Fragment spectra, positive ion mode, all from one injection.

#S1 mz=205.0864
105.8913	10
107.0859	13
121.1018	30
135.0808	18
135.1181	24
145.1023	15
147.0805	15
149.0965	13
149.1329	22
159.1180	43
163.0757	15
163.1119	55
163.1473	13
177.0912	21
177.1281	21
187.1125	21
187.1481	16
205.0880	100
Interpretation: Best ion formula, uncertain: C12H13O3+. A better scan would help confirm this. Eluted at 7.3 min.

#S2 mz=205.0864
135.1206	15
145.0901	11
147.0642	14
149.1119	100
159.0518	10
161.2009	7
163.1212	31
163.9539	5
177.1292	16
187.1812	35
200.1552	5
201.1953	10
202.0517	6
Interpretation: Best ion formula, uncertain: C12H13O3+. A better scan would help confirm this. Some main peaks are unassigned, so the spectrum may be mixed. Eluted at 7.3 min.

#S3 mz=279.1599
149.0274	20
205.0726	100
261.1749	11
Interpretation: The ion is C16H23O4+. A better scan would help confirm this. Some main peaks are unassigned, so the spectrum may be mixed. Eluted at 7.4 min.

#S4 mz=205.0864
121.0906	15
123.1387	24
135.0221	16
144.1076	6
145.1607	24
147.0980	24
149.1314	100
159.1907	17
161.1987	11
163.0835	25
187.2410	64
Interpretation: Best ion formula, uncertain: C12H13O3+. A better scan would help confirm this. Some main peaks are unassigned, so the spectrum may be mixed. Eluted at 7.5 min.

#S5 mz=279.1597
149.0238	100 (C8H5O3+)
279.1577	10 (C16H23O4+ precursor)
Interpretation: [M+H]+ of C16H22O4; a weak lead is Dibutyl phthalate, CCCCOC(=O)c1ccccc1C(=O)OCCCC or something close to it. Class: Benzene and substituted derivatives. Eluted at 7.6 min.
Chance of each structure for C16H22O4 [M+H]+: Dibutyl phthalate, CCCCOC(=O)c1ccccc1C(=O)OCCCC 51% | Diisobutyl phthalate, CC(C)COC(=O)c1ccccc1C(=O)OCC(C)C 7% | MEHP, CCCCC(CC)COC(=O)c1ccccc1C(=O)O 5% | something else 37%

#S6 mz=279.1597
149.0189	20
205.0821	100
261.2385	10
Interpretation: C16H23O4+; most likely C16H22O4 as [M+H]+. No structure assigned. Some main peaks are unassigned, so the spectrum may be mixed. Eluted at 7.6 min.

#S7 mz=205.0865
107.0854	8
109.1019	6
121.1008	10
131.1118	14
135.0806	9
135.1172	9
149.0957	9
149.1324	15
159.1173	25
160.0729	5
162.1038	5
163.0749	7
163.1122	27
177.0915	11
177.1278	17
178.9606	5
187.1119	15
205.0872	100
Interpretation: Best ion formula, uncertain: C12H13O3+. A better scan would help confirm this. Eluted at 7.6 min.

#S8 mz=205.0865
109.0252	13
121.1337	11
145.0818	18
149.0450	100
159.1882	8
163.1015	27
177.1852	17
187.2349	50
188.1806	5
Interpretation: Best ion formula, uncertain: C12H13O3+. A better scan would help confirm this. Some main peaks are unassigned, so the spectrum may be mixed. Eluted at 7.6 min.

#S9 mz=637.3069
337.0261	12
393.0892	25 (C15H23O8P2+)
394.0926	4
469.1206	6 (C21H27O8P2+)
525.1832	48 (C25H35O8P2+)
526.1866	14
581.2466	100 (C29H43O8P2+)
582.2499	37
637.3094	14 (C33H51O8P2+ precursor)
Interpretation: Best ion formula, uncertain: C33H51O8P2+. Eluted at 7.7 min.
Chance of each structure for C33H50O8P2 [M+H]+: CC(C)(C)c1ccc(OP2(=O)OCC3(CO2)COP(=O)(Oc2ccc(C(C)(C)C)cc2C(C)(C)C)OC3)c(C(C)(C)C)c1 47% | something else 53%

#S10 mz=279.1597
149.0238	100 (C8H5O3+)
279.1571	10 (C16H23O4+ precursor)
Interpretation: [M+H]+ of C16H22O4; a weak lead is Dibutyl phthalate, CCCCOC(=O)c1ccccc1C(=O)OCCCC or something close to it. Class: Benzene and substituted derivatives. Eluted at 7.7 min.
Chance of each structure for C16H22O4 [M+H]+: Dibutyl phthalate, CCCCOC(=O)c1ccccc1C(=O)OCCCC 52% | Diisobutyl phthalate, CC(C)COC(=O)c1ccccc1C(=O)OCC(C)C 7% | MEHP, CCCCC(CC)COC(=O)c1ccccc1C(=O)O 5% | something else 36%

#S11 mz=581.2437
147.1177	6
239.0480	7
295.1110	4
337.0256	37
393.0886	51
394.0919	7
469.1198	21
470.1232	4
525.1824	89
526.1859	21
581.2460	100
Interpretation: Neutral losses: C4H8 to 525.1824. By mass alone: 147.1177 C11H15+. Eluted at 7.8 min.

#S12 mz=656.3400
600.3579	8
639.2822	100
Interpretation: Best ion formula, uncertain: C33H54NO8P2+. The selected precursor is its M+2 isotope peak. Eluted at 7.8 min.

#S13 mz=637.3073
337.0251	7 (C11H15O8P2+)
393.0880	16 (C15H23O8P2+)
469.1191	4 (C21H27O8P2+)
525.1818	38 (C25H35O8P2+)
581.2451	100 (C29H43O8P2+)
637.3071	13 (C33H51O8P2+ precursor)
Interpretation: Best ion formula, uncertain: C33H51O8P2+. This ion alone may not settle the call. Eluted at 8.1 min.

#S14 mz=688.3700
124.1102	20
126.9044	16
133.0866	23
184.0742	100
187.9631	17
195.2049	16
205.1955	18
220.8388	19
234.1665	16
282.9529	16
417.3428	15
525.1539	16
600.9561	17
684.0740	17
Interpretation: By mass alone: 133.0866 C6H13O3+. Possible markers: 133.0866 (polyethylene glycol unit). Ranked ion formulas (unconfirmed): C32H59NNaO11S+, score 0.19. Eluted at 8.1 min.

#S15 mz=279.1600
149.0239	100 (C8H5O3+)
279.1584	17 (C16H23O4+ precursor)
Interpretation: [M+H]+ of C16H22O4; a weak lead is Dibutyl phthalate, CCCCOC(=O)c1ccccc1C(=O)OCCCC or something close to it. Class: Benzene and substituted derivatives. Eluted at 8.3 min.
Chance of each structure for C16H22O4 [M+H]+: Dibutyl phthalate, CCCCOC(=O)c1ccccc1C(=O)OCCCC 51% | Diisobutyl phthalate, CC(C)COC(=O)c1ccccc1C(=O)OCC(C)C 7% | MEHP, CCCCC(CC)COC(=O)c1ccccc1C(=O)O 5% | something else 37%

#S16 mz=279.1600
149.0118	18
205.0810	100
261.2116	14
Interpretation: The ion is C16H23O4+. A better scan would help confirm this. Some main peaks are unassigned, so the spectrum may be mixed. Eluted at 8.3 min.

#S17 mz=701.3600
189.0319	5 (C7H10O4P+)
241.0636	13 (C11H14O4P+)
245.0948	22 (C11H18O4P+)
401.2104	100 (C20H34O6P+)
701.3607	7 (C35H59O10P2+ precursor)
Interpretation: Best ion formula, uncertain: C35H59O10P2+. Eluted at 8.4 min.

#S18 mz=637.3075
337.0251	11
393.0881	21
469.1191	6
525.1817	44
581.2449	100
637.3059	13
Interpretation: Neutral losses: C4H8 to 581.2449. Ranked ion formulas (unconfirmed): C29H49O15+, score 0.86. Top candidate: [M+H]+ of C29H48O15. Assuming C29H49O15+: peaks explained: 581.2449 C25H41O15+, 525.1817 C21H33O15+, 469.1191 C17H25O15+, 393.0881 C11H21O15+, 337.0251 C7H13O15+. Eluted at 8.4 min.

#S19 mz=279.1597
95.0859	4 (C7H11+)
149.0239	100 (C8H5O3+)
279.1573	7 (C16H23O4+ precursor)
Interpretation: [M+H]+ of C16H22O4; a weak lead is Dibutyl phthalate, CCCCOC(=O)c1ccccc1C(=O)OCCCC or something close to it. Class: Benzene and substituted derivatives. Eluted at 8.5 min.
Chance of each structure for C16H22O4 [M+H]+: Dibutyl phthalate, CCCCOC(=O)c1ccccc1C(=O)OCCCC 51% | Diisobutyl phthalate, CC(C)COC(=O)c1ccccc1C(=O)OCC(C)C 7% | MEHP, CCCCC(CC)COC(=O)c1ccccc1C(=O)O 5% | something else 37%

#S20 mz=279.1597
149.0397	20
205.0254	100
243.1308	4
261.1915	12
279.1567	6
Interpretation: The ion is C16H23O4+. A better scan would help confirm this. Some main peaks are unassigned, so the spectrum may be mixed. Eluted at 8.5 min.

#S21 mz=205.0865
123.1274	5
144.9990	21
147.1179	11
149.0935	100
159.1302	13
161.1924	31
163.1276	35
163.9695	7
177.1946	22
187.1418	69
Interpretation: Best ion formula, uncertain: C12H13O3+. A better scan would help confirm this. Some main peaks are unassigned, so the spectrum may be mixed. Eluted at 8.7 min.

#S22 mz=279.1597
149.0240	100 (C8H5O3+)
279.1583	16 (C16H23O4+ precursor)
Interpretation: [M+H]+ of C16H22O4; a weak lead is Dibutyl phthalate, CCCCOC(=O)c1ccccc1C(=O)OCCCC or something close to it. Class: Benzene and substituted derivatives. Eluted at 8.8 min.
Chance of each structure for C16H22O4 [M+H]+: Dibutyl phthalate, CCCCOC(=O)c1ccccc1C(=O)OCCCC 51% | Diisobutyl phthalate, CC(C)COC(=O)c1ccccc1C(=O)OCC(C)C 7% | MEHP, CCCCC(CC)COC(=O)c1ccccc1C(=O)O 5% | something else 37%

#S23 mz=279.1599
149.0238	100 (C8H5O3+)
279.1585	16 (C16H23O4+ precursor)
Interpretation: [M+H]+ of C16H22O4; a weak lead is Dibutyl phthalate, CCCCOC(=O)c1ccccc1C(=O)OCCCC or something close to it. Class: Benzene and substituted derivatives. Eluted at 9.0 min.
Chance of each structure for C16H22O4 [M+H]+: Dibutyl phthalate, CCCCOC(=O)c1ccccc1C(=O)OCCCC 51% | Diisobutyl phthalate, CC(C)COC(=O)c1ccccc1C(=O)OCC(C)C 7% | MEHP, CCCCC(CC)COC(=O)c1ccccc1C(=O)O 5% | something else 37%

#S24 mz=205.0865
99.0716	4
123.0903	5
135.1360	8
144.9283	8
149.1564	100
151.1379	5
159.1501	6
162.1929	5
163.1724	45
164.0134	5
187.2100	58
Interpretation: Best ion formula, uncertain: C12H13O3+. A better scan would help confirm this. Some main peaks are unassigned, so the spectrum may be mixed. Eluted at 9.1 min.

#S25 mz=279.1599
149.0239	100 (C8H5O3+)
279.1572	12 (C16H23O4+ precursor)
Interpretation: [M+H]+ of C16H22O4; a weak lead is Dibutyl phthalate, CCCCOC(=O)c1ccccc1C(=O)OCCCC or something close to it. Class: Benzene and substituted derivatives. Eluted at 9.1 min.
Chance of each structure for C16H22O4 [M+H]+: Dibutyl phthalate, CCCCOC(=O)c1ccccc1C(=O)OCCCC 52% | Diisobutyl phthalate, CC(C)COC(=O)c1ccccc1C(=O)OCC(C)C 7% | MEHP, CCCCC(CC)COC(=O)c1ccccc1C(=O)O 5% | something else 36%

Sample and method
Organism: Homo sapiens
Mass spectrometer: LTQ Velos ETD
Study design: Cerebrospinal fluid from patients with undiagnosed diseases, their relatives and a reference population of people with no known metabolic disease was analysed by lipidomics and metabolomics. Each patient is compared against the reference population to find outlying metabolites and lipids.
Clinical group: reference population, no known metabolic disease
Method: LC-MS/MS lipidomics, positive mode
Material: cerebrospinal fluid
Project: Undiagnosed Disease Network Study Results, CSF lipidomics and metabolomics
